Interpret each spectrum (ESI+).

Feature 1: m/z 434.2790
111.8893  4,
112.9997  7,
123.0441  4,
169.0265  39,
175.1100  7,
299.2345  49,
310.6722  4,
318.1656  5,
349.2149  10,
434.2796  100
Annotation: By mass alone: 123.0441 C7H7O2+. Observed at 7.5 min.

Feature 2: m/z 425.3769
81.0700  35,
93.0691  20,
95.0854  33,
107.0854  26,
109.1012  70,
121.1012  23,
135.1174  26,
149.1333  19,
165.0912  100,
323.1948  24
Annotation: Composition C30H49O+; not identified further. Estimated probability 0.94. Observed at 8.0 min.
Assigned peaks: 149.1333: C11H17+; 135.1174: C10H15+; 121.1012: C9H13+; 109.1012: C8H13+; 107.0854: C8H11+; 95.0854: C7H11+; 93.0691: C7H9+; 81.0700: C6H9+

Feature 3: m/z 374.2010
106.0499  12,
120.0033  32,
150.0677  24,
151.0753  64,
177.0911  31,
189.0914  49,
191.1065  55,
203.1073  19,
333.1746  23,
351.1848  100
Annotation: By mass alone: 106.0499 C3H8NO3+. Observed at 6.5 min.

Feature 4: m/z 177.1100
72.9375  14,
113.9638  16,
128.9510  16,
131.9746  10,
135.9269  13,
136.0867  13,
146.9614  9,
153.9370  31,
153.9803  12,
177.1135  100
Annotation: Unknown. Observed at 11.8 min.

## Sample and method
Species: Mus musculus
MS platform: Q Exactive
Extract: methanol-water (1:1)
Method: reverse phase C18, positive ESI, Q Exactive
Data set: ABX 3D Mouse Plates 1-16
Keywords: 3DMouse
